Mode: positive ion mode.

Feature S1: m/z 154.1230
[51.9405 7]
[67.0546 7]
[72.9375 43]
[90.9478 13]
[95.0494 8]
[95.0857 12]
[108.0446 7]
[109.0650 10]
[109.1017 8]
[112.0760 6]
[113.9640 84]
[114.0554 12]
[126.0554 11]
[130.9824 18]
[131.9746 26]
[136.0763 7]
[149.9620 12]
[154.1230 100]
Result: Best ion formula, uncertain: C9H16NO+. This scan alone may not settle the call. Some main peaks are unassigned, so the spectrum may be mixed. RT = 20 s

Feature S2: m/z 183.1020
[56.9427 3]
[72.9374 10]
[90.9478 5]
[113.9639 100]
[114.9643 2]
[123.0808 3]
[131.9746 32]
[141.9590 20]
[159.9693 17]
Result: Reads as inorganic or metal-containing ion. RT = 24 s

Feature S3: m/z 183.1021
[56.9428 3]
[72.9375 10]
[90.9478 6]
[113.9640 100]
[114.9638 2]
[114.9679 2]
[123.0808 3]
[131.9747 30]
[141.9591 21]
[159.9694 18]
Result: Reads as inorganic or metal-containing ion. RT = 50 s

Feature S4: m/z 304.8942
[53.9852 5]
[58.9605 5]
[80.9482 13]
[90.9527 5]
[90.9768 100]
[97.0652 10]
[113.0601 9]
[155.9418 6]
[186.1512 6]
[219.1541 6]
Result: Reads as inorganic or metal-containing ion. RT = 207 s

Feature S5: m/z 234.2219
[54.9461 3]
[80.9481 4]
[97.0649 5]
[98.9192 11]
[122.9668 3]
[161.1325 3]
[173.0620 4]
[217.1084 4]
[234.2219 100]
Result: Best ion formula, uncertain: C16H28N+. RT = 257 s

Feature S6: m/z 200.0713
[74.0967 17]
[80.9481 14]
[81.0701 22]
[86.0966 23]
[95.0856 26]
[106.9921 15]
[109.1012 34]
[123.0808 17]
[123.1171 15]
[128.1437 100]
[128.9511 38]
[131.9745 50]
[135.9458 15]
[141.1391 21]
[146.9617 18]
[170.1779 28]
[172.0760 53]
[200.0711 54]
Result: Best ion formula, uncertain: C12H10NO2+. The call may need more than this one scan. Some main peaks are unassigned, so the spectrum may be mixed. RT = 267 s

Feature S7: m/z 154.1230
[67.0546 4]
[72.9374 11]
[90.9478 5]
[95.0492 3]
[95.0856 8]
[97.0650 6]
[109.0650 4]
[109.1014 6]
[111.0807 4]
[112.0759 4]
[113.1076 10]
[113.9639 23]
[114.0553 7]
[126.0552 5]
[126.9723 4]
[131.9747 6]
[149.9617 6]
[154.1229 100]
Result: Best ion formula, uncertain: C9H16NO+. This scan alone may not settle the call. RT = 269 s

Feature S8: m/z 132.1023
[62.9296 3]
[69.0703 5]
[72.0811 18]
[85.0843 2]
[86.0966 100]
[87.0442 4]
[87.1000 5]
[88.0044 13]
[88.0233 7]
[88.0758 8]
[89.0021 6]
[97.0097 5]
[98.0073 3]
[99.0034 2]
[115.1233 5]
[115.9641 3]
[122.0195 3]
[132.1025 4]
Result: [M+H]+ of C6H13NO2; a weak lead is Leucine, CC(C)CC(N)C(=O)O or something close to it. Likely class: Carboxylic acids and derivatives. RT = 275 s.
Possible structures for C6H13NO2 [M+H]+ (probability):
- Leucine, CC(C)CC(N)C(=O)O: 68%
- Isoleucine, CCC(C)C(N)C(=O)O: 5%
- other: 27%
Assigned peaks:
- 69.0703: C5H9+
- 72.0811: C4H10N+
- 86.0966: C5H12N+
- 88.0758: C4H10NO+
- 132.1025: precursor

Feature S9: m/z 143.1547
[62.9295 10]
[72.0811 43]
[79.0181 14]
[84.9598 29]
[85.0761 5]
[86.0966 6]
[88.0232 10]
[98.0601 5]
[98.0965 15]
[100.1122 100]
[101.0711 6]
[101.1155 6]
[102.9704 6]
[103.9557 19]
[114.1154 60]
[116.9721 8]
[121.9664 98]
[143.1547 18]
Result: Ion C8H19N2+, likely [M+H]+ of C8H18N2; structure open. RT = 315 s.
Assigned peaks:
- 72.0811: C4H10N+
- 85.0761: C4H9N2+
- 86.0966: C5H12N+
- 98.0965: C6H12N+
- 100.1122: C6H14N+
- 143.1547: precursor

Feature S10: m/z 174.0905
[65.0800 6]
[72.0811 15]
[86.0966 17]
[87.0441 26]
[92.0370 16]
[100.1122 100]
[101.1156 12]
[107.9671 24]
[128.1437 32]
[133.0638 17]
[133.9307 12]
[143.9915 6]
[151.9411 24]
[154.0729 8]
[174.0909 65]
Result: By mass alone: 100.1122 C6H14N+, 86.0966 C5H12N+, 72.0811 C4H10N+. RT = 389 s

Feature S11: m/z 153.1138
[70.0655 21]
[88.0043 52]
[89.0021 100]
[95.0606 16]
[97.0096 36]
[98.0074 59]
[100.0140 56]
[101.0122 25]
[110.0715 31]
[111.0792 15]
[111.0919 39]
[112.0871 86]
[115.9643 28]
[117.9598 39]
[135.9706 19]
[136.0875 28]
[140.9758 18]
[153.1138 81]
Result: Best ion formula, uncertain: C7H13N4+. Some main peaks are unassigned, so the spectrum may be mixed. RT = 497 s

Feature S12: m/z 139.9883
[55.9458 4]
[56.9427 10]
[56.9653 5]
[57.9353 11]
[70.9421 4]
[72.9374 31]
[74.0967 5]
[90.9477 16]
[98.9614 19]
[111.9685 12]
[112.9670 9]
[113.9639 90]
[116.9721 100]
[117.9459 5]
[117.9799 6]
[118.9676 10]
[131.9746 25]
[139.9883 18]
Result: Reads as inorganic or metal-containing ion. RT = 504 s

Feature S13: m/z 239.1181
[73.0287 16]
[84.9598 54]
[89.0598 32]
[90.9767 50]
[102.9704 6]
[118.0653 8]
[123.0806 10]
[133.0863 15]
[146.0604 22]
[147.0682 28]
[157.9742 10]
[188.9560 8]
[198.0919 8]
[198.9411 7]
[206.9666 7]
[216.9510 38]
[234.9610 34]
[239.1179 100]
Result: Ion formula C15H15N2O+; adduct and structure open. This scan alone may not settle the call. Some main peaks are unassigned, so the spectrum may be mixed. RT = 505 s

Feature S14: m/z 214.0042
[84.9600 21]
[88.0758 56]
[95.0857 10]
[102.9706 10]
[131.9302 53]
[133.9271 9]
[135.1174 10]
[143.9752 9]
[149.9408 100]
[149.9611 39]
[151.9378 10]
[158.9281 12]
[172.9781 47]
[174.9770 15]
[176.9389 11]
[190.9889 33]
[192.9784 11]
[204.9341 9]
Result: Reads as inorganic or metal-containing ion. RT = 510 s

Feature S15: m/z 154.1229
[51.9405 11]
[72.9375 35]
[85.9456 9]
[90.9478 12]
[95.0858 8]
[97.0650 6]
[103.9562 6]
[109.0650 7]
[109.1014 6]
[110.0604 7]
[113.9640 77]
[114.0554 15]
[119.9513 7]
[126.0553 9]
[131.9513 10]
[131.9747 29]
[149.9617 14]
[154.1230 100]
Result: Best ion formula, uncertain: C9H16NO+. This scan alone may not settle the call. Some main peaks are unassigned, so the spectrum may be mixed. RT = 531 s

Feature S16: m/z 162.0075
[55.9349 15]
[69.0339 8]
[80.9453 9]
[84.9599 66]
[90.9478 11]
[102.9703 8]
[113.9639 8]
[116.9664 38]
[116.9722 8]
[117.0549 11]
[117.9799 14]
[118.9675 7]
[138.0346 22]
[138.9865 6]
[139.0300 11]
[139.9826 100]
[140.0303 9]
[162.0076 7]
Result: Reads as inorganic or metal-containing ion. RT = 567 s

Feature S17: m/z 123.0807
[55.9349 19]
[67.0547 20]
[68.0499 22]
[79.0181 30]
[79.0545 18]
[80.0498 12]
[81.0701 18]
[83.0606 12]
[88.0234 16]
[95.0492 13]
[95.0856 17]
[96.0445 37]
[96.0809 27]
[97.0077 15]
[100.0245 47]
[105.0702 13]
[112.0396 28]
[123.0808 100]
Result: Ion C8H11O+, likely [M+H]+ of C8H10O; structure open. RT = 598 s

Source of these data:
Mass spectrometer: Q Exactive
Run type: blank
Project: Mono-Colonized GF Reporter Mice
